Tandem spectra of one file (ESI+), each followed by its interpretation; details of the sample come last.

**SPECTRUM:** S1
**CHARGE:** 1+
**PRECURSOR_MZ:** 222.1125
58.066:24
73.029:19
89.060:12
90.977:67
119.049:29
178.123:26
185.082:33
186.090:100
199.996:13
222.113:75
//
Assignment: Tentative composition C12H16NO3+. Observed at 1.1 min.

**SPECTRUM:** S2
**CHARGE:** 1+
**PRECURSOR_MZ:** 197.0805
73.029:39 "C3H5O2+ loss of C7H8O2"
85.065:69 "C5H9O+ loss of C5H4O3"
93.070:28 "C7H9+ loss of C3H4O4"
109.065:33 "C7H9O+ loss of C3H4O3"
137.060:30 "C8H9O2+ loss of C2H4O2"
151.039:48 "C8H7O3+ loss of C2H6O"
172.978:26
174.985:100
179.070:25 "C10H11O3+ loss of H2O"
197.080:27 "C10H13O4+ precursor"
//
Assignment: Tentative composition C10H13O4+. (p = 0.55). Observed at 1.2 min.

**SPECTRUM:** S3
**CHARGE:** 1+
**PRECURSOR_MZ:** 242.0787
81.070:7 "C6H9+ loss of C6H4NNaO3"
85.065:12 "C5H9O+ loss of C7H4NNaO2"
95.049:8 "C6H7O+ loss of C6H6NNaO2"
95.085:10 "C7H11+ loss of C5H2NNaO3"
99.044:12 "C5H7O2+ loss of C7H6NNaO"
99.080:9 "C6H11O+ loss of C6H2NNaO2"
123.081:12 "C8H11O+ loss of C4H2NNaO2"
194.944:22
198.113:9
242.079:100 "C12H13NNaO3+ precursor"
//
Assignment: Tentative composition C12H13NNaO3+. Another ion of the same compound would help confirm this. (p = 0.69). Observed at 1.2 min.

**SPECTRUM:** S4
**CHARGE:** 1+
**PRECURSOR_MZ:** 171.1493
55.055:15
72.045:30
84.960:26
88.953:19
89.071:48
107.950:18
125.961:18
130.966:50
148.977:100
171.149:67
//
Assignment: Tentative composition C9H19N2O+. Some main peaks are unassigned, so the spectrum may be mixed. Observed at 1.2 min.

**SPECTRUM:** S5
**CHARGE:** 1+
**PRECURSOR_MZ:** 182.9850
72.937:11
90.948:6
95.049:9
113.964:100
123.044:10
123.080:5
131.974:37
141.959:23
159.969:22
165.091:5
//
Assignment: Likely iron adduct ion: FeC5H7N2O2+. (p = 0.93). Observed at 1.2 min.

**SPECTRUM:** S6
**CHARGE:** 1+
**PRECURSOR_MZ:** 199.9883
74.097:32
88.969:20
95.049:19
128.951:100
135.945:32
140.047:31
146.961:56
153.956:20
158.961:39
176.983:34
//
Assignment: Reads as inorganic or metal-containing ion. (p = 0.80). Observed at 1.2 min.

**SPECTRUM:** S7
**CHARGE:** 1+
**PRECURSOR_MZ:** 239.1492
59.050:34 "C3H7O+ loss of C7H16O5"
89.060:100 "C4H9O2+ loss of C6H14O4"
105.034:70 "C7H5O+ loss of C3H18O5"
106.037:7
133.086:38 "C6H13O3+ loss of C4H10O3"
149.060:9
163.075:62
164.079:8
195.123:13 "C8H19O5+ loss of C2H4O"
220.096:13
//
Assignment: Tentatively pentaethylene glycol, OCCOCCOCCOCCOCCO (C10H22O6, [M+H]+). Class: Organooxygen compounds. (p = 0.53). Observed at 1.2 min.
Chance of each structure for C10H22O6 [M+H]+: pentaethylene glycol, OCCOCCOCCOCCOCCO: 0.53; other: 0.47

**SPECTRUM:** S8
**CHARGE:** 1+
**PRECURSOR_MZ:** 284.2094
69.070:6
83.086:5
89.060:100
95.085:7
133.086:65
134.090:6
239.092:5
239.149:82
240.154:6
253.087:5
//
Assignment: Low-mass fragments fit 95.085 C7H11+, 69.070 C5H9+. Formula: undetermined. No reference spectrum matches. Observed at 1.2 min.

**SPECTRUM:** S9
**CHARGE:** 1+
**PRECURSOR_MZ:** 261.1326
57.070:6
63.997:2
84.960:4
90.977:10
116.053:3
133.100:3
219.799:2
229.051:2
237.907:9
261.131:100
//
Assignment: Tentative composition C10H22NaO6+. Another ion of the same compound would help confirm this. Observed at 1.2 min.

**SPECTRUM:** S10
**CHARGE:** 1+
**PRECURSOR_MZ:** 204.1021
60.045:2 "C2H6NO+ loss of C10H8O"
84.960:1
126.055:1 "C6H8NO2+ loss of C6H6"
128.951:1
139.982:1
163.940:3
176.107:21 "C11H14NO+ loss of CO"
177.111:3
181.951:1
204.102:100 "C12H14NO2+ precursor"
//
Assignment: Tentative composition C12H14NO2+. (p = 0.67). Observed at 1.3 min.

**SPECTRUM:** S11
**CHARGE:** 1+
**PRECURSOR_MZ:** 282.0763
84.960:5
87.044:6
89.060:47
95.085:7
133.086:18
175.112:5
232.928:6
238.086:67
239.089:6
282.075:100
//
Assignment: Tentative composition C16H12NO4+. Observed at 1.3 min.

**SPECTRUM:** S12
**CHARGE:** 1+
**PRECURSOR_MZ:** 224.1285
73.029:14 "C3H5O2+ loss of C9H13NO"
93.070:33 "C7H9+ loss of C5H9NO3"
121.065:18 "C8H9O+ loss of C4H9NO2"
141.959:14
155.974:34
165.055:43 "C9H9O3+ loss of C3H9N"
177.957:23
200.972:27
207.138:19
224.128:100 "C12H18NO3+ precursor"
//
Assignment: Tentative composition C12H18NO3+. A better scan would help confirm this. (p = 0.79). Observed at 1.3 min.

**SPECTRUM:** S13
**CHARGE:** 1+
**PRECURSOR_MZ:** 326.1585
71.049:4 "C4H7O+"
89.060:24 "C4H9O2+"
98.985:7
99.044:3 "C5H7O2+"
133.086:6 "C6H13O3+ loss of C10H11NO3"
255.772:4
264.118:4
282.257:4
308.150:17 "C16H22NO5+ loss of H2O"
326.159:100 "C16H24NO6+ precursor"
//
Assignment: C16H24NO6+; most likely C16H23NO6 as [M+H]+. No structure assigned. A better scan would help confirm this. (p = 0.74). Observed at 1.3 min.

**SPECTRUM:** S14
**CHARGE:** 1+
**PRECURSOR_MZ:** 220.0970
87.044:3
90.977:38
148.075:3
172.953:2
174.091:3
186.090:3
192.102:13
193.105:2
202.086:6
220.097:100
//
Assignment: Tentative composition C12H14NO3+. Observed at 1.3 min.

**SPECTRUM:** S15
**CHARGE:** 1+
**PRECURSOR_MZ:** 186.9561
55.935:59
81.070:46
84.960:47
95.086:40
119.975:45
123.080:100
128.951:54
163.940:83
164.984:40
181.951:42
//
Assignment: Reads as inorganic or metal-containing ion. A better scan would help confirm this. (p = 0.78). Observed at 1.3 min.

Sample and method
Organism: Homo sapiens
Mass spectrometer: Q Exactive
Method: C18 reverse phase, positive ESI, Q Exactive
Extract: ethanol-water (9:1)
